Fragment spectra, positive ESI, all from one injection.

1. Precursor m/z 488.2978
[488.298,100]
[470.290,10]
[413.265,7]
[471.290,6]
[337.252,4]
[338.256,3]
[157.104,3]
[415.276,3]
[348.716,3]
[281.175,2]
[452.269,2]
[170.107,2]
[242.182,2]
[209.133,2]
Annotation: Best ion formula, uncertain: C26H43NNaO6+. Likely class: Steroids and steroid derivatives. Retention 302 s.
Fragment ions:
  488.298 C26H43NNaO6+ precursor
  470.290 C26H41NNaO5+ loss of H2O
  413.265 C24H38NaO4+ loss of C2H5NO2
  338.256 C22H35NaO+•
  281.175 C16H25O4+
  209.133 C16H17+

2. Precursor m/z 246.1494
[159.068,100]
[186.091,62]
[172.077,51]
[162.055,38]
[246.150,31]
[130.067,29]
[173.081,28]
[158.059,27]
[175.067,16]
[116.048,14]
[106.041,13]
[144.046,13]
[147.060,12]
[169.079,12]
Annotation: C15H20NO2+; most likely C15H19NO2 as [M+H]+. No structure assigned. A better scan would help confirm this. Retention 306 s.
Fragment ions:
  246.150 C15H20NO2+ precursor
  186.091 C12H12NO+ loss of C3H8O
  172.077 C11H10NO+ loss of C4H10O
  162.055 C9H8NO2+ loss of C6H12
  159.068 C10H9NO+•
  158.059 C10H8NO+ loss of C5H12O
  106.041 C7H6O+•

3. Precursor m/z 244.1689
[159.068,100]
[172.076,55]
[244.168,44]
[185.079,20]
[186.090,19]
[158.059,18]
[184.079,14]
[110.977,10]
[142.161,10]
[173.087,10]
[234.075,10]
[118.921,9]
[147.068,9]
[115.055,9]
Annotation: C16H22NO+; most likely C16H21NO as [M+H]+. No structure assigned. Likely class: Quinolines and derivatives. Retention 319 s.
Fragment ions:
  244.168 C16H22NO+ precursor
  186.090 C12H12NO+ loss of C4H10
  172.076 C11H10NO+ loss of C5H12
  159.068 C10H9NO+•
  158.059 C10H8NO+ loss of C6H14
  115.055 C9H7+

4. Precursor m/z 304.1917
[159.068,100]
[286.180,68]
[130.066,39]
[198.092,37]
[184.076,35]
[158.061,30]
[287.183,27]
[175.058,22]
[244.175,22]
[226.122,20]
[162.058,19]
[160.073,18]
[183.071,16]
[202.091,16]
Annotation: Neutral losses: H2O to 286.180. Formula candidates: C18H26NO3+ (score 0.86, explains 38%). If right, neutral C18H25NO3, [M+H]+. Assuming C18H26NO3+: assigned ions: 286.180 C18H24NO2+, 226.122 C15H16NO+, 158.061 C10H8NO+, 130.066 C9H8N+. Retention 328 s.

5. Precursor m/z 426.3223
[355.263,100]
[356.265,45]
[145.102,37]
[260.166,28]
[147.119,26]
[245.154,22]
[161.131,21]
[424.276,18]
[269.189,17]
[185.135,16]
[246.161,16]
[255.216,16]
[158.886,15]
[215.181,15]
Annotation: Likely cholic acid, CC(CCC(=O)O)C1CCC2C3C(O)CC4CC(O)CCC4(C)C3CC(O)C12C or a close isomer (C24H40O5, [M+NH4]+). Much of the strong signal is not assigned to this ion. Retention 331 s.

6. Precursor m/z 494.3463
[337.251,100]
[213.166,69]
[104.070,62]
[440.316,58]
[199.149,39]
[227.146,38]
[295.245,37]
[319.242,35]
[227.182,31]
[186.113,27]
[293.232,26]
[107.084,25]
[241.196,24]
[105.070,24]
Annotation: The ion is C28H48NO6+. Retention 335 s.

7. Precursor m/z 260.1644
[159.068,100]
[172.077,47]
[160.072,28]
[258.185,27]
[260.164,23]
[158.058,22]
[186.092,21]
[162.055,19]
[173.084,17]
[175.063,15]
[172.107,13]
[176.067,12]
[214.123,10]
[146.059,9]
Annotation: C16H22NO2+; most likely C16H21NO2 as [M+H]+. No structure assigned. Retention 345 s.
Fragment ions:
  260.164 C16H22NO2+ precursor
  214.123 C14H16NO+ loss of C2H6O
  186.092 C12H12NO+ loss of C4H10O
  175.063 C10H9NO2+•
  173.084 C11H11NO+•
  162.055 C9H8NO2+ loss of C7H14
  159.068 C10H9NO+•
  146.059 C9H8NO+
Ranked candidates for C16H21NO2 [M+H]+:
  0.30 2-(7-hydroxyheptyl)-1H-quinolin-4-one, O=c1cc(CCCCCCCO)[nH]c2ccccc12
  0.70 other

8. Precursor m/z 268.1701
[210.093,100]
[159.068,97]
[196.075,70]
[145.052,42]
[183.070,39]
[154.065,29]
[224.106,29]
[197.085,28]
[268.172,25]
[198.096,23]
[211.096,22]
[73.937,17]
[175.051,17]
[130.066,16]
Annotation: The ion is C18H22NO+. A better scan would help confirm this. Retention 353 s.

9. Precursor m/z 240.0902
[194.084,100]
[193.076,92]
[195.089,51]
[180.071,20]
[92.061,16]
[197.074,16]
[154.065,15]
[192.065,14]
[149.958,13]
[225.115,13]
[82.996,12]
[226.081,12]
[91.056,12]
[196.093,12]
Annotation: Neutral losses: CH2O2 to 194.084. Retention 355 s.

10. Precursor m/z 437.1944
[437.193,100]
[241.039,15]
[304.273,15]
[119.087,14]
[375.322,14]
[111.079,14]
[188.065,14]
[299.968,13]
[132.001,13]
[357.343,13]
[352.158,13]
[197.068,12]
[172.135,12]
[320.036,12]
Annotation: Best ion formula, uncertain: C24H30NaO6+. A better scan would help confirm this. Much of the strong signal is not assigned to this ion. Retention 369 s.

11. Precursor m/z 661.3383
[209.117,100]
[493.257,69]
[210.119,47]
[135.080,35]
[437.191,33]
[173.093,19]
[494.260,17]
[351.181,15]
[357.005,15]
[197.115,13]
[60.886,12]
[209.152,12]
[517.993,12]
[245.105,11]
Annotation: Best ion formula, uncertain: C39H49O9+. A better scan would help confirm this. Retention 372 s.
Fragment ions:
  493.257 C30H37O6+
  351.181 C19H27O6+
  209.117 C12H17O3+
  135.080 C9H11O+
Ranked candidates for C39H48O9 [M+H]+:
  0.12 CC(C)(c1ccc(OCC(O)CO)cc1)c1ccc(OCC(O)COc2ccc(C(C)(C)c3ccc(OCC(O)CO)cc3)cc2)cc1
  0.06 COC(O)COc1ccc(C(C)(C)c2ccc(OCC(O)COc3ccc(C(C)(C)c4ccc(OCC(O)OC)cc4)cc3)cc2)cc1
  0.82 other

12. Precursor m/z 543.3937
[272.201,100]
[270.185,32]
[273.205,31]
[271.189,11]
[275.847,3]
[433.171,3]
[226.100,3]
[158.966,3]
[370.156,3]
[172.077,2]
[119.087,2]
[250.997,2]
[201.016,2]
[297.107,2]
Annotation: Best ion formula, uncertain: C36H51N2O2+. A better scan would help confirm this. Retention 374 s.
Fragment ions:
  272.201 C18H26NO+
  270.185 C18H24NO+

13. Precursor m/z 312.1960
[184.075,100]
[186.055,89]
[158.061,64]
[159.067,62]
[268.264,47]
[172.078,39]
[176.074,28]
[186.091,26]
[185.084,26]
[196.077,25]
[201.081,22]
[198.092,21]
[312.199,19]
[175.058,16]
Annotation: Unknown. Retention 382 s.

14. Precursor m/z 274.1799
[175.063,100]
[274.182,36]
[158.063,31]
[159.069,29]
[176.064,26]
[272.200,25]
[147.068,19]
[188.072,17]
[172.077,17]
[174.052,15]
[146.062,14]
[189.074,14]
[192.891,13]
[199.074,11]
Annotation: C17H24NO2+; most likely C17H23NO2 as [M+H]+. No structure assigned. Retention 393 s.

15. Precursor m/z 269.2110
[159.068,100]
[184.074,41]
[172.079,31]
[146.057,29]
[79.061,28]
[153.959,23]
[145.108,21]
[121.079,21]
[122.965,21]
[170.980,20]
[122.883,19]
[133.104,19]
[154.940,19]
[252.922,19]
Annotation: Unassigned. Retention 402 s.

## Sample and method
Species: Pseudomonas aeruginosa
Instrument: maXis
Strain: PAO1
Treatment: bicarbonate
Study: Bicarbonate and Pseudomonas 3D
Accession: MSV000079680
